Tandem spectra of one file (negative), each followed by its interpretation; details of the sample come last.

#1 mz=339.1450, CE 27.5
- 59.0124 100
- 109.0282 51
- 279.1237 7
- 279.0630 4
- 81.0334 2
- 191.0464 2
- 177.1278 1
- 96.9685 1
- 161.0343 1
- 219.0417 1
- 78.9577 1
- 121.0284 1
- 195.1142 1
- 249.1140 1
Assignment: Ion C17H23O7-, likely [M-H]- of C17H24O7; structure open.

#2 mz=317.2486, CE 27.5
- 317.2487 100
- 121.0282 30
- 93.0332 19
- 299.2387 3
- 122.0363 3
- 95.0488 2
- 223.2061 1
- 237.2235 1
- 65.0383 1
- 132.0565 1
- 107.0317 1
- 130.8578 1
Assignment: Ion C21H33O2-, likely [M-H]- of C21H34O2; structure open.

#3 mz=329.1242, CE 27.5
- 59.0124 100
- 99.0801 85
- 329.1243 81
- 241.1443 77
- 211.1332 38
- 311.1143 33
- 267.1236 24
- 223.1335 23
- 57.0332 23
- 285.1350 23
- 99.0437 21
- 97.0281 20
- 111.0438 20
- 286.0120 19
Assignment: Ion C15H21O8-, likely [M-H]- of C15H22O8; structure open.

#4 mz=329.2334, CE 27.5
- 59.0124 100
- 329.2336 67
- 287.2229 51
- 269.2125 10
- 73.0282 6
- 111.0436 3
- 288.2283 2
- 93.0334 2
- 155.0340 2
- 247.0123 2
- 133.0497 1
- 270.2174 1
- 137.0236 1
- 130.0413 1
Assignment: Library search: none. No confident formula. Losses from the precursor: C2H2O to 287.2229, C2H4O2 to 269.2125.

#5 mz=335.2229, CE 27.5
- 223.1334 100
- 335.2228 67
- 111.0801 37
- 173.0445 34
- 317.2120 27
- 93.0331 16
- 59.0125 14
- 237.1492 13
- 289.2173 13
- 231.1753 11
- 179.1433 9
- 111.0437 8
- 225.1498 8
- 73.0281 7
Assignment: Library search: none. No confident formula. Losses from the precursor: H2O to 317.2120, CH2O2 to 289.2173.

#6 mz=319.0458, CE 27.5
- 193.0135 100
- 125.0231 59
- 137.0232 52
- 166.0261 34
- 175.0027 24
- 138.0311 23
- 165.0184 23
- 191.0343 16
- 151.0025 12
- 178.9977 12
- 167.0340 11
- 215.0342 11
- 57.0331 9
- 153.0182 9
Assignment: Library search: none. No confident formula. Low-mass fragments fit 166.0261 C6H4N3O3-, 138.0311 C5H4N3O2-.

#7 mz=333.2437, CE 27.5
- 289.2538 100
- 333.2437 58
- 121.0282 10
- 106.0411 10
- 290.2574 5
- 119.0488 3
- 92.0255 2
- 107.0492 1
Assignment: [M-H]- of C21H34O3; a weak lead is 6-Tetradecylsalicylic acid, CCCCCCCCCCCCCCc1cccc(O)c1C(=O)O or something close to it. Class: Benzene and substituted derivatives. (p = 0.52).
Possible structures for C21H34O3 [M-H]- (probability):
  6-Tetradecylsalicylic acid, CCCCCCCCCCCCCCc1cccc(O)c1C(=O)O, p=41%
  4-hydroxy-2-tetradecylbenzoic acid, CCCCCCCCCCCCCCc1cc(O)ccc1C(=O)O, p=4%
  other, p=55%
Fragment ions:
  289.2538 C20H33O- loss of CO2
  333.2437 C21H33O3- precursor

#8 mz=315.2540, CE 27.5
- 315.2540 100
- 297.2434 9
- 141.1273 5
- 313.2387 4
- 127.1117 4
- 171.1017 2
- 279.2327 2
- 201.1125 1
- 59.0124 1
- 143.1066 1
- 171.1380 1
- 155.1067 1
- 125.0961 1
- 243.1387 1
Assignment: Best ion formula, uncertain: C18H35O4-. The call may need more than this one scan.

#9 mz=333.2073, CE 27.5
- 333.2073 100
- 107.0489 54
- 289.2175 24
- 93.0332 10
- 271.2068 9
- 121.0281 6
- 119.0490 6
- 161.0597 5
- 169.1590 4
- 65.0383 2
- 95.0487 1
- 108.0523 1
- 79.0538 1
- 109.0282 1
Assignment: Composition C20H29O4-; not identified further.

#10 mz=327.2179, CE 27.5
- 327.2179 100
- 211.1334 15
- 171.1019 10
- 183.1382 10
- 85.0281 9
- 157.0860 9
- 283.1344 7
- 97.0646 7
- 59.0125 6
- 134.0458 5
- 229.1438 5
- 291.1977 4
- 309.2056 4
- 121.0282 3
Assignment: Tentatively the lipid FA 18:2;O3 (C18H32O5, [M-H]-).

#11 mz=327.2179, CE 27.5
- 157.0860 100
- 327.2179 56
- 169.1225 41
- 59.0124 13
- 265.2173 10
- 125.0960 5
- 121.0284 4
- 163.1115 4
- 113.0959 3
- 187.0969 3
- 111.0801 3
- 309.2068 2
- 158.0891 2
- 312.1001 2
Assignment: Composition C18H31O5-; not identified further.

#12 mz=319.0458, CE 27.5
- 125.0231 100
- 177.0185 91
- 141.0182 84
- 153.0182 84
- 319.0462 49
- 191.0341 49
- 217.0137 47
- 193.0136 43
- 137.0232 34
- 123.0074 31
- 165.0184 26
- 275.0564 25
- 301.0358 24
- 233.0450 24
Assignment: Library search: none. No confident formula. Losses from the precursor: H2O to 301.0358, CO2 to 275.0564, C3H2O3 to 233.0450.

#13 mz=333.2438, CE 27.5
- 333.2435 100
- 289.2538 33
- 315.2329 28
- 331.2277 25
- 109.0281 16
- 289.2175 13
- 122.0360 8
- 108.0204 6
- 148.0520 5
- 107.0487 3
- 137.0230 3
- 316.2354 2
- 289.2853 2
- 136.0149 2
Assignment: Ion C21H33O3-, likely [M-H]- of C21H34O3; structure open. (p = 0.77).
Fragment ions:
  289.2175 C19H29O2- loss of C2H4O
  289.2538 C20H33O- loss of CO2
  315.2329 C21H31O2- loss of H2O
  333.2435 C21H33O3- precursor

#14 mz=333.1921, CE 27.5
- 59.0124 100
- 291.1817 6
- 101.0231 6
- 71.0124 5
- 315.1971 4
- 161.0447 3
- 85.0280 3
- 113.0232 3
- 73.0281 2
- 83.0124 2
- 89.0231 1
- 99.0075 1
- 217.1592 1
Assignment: Best ion formula, uncertain: C16H29O7-. The call may need more than this one scan.

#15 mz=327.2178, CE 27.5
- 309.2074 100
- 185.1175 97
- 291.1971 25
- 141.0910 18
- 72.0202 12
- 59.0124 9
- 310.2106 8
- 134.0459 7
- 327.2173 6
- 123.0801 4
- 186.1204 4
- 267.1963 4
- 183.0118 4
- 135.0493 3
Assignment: Best ion formula, uncertain: C18H31O5-. The call may need more than this one scan.

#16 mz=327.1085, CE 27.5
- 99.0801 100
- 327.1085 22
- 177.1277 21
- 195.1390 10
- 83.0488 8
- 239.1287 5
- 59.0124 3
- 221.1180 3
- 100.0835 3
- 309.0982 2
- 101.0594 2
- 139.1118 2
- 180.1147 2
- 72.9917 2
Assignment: Ion C15H19O8-, likely [M-H]- of C15H20O8; structure open.

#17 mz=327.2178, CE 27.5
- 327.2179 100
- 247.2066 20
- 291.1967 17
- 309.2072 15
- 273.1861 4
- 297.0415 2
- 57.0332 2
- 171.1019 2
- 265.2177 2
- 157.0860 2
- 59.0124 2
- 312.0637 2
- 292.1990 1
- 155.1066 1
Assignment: Ion C18H31O5-, likely [M-H]- of C18H32O5; structure open. (p = 0.82).
Fragment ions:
  171.1019 C9H15O3- loss of C9H16O2
  247.2066 C17H27O- loss of CH4O4
  265.2177 C17H29O2- loss of CH2O3
  273.1861 C18H25O2- loss of 3 H2O
  291.1967 C18H27O3- loss of 2 H2O
  309.2072 C18H29O4- loss of H2O
  327.2179 C18H31O5- precursor

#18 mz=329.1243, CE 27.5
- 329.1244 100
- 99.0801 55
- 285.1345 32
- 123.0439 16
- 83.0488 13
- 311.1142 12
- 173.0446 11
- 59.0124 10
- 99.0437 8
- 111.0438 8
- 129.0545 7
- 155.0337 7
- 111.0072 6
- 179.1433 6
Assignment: Ion C15H21O8-, likely [M-H]- of C15H22O8; structure open.

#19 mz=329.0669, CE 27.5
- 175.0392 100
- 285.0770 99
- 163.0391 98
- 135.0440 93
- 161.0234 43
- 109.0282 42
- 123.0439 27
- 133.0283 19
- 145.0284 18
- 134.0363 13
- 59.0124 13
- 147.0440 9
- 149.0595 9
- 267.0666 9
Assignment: Ion C17H13O7-, likely [M-H]- of C17H14O7; structure open.

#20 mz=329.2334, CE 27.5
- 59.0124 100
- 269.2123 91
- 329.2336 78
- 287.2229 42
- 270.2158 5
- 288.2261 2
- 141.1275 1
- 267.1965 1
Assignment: Composition C18H33O5-; not identified further. Class: Fatty Acyls. (p = 1.00).
Fragment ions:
  269.2123 C16H29O3- loss of C2H4O2
  287.2229 C16H31O4- loss of C2H2O
  329.2336 C18H33O5- precursor

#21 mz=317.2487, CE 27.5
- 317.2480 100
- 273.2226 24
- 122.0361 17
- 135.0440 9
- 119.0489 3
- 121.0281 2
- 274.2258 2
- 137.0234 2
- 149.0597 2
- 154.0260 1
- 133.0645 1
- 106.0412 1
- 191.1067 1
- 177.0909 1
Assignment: Ion C21H33O2-, likely [M-H]- of C21H34O2; structure open.

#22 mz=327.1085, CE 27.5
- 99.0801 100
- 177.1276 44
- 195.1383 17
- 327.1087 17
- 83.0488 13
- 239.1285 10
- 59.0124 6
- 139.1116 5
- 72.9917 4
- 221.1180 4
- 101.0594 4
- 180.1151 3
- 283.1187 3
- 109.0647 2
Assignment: Ion C15H19O8-, likely [M-H]- of C15H20O8; structure open.

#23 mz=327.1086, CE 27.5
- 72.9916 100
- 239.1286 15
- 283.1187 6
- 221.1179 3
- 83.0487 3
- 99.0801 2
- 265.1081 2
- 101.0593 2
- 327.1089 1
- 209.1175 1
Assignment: Ion C15H19O8-, likely [M-H]- of C15H20O8; structure open.

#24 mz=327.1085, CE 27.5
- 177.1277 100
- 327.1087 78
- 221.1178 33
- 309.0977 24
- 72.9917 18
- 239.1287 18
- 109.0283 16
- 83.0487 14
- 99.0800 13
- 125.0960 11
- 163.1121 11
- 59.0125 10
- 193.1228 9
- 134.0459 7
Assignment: Ion C15H19O8-, likely [M-H]- of C15H20O8; structure open.

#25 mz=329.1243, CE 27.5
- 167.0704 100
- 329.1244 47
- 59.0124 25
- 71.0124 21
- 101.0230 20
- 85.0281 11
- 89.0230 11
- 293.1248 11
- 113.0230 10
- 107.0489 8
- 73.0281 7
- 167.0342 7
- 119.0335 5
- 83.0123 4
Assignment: Ion C15H21O8-, likely [M-H]- of C15H22O8; structure open.

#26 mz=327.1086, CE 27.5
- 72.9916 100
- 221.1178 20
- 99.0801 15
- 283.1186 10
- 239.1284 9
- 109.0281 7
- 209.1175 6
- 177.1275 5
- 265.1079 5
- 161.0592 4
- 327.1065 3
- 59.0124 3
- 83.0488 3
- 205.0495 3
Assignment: Ion C15H19O8-, likely [M-H]- of C15H20O8; structure open.

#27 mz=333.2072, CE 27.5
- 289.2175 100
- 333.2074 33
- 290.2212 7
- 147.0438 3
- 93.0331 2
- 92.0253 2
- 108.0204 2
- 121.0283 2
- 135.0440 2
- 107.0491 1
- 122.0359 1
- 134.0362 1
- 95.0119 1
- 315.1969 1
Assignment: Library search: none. Tentative formulas, best first: C20H29O4- (score 0.90, explains 41%). Losses from the precursor: CO2 to 289.2175.

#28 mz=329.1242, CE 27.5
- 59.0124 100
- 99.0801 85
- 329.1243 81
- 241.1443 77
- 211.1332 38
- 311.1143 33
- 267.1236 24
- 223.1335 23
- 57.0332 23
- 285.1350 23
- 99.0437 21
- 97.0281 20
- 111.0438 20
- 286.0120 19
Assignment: Ion C15H21O8-, likely [M-H]- of C15H22O8; structure open.

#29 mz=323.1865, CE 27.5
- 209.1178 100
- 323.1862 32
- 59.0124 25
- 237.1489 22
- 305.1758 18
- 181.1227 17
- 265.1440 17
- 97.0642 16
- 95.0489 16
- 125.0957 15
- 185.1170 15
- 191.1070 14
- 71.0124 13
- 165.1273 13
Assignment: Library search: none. No confident formula. Losses from the precursor: H2O to 305.1758.

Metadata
Species named by the depositors: Ginkgo biloba
Mass spectrometer: Q Exactive
Study: Reference metabolome of Ginkgo biloba, several tissues, redundant spectra removed
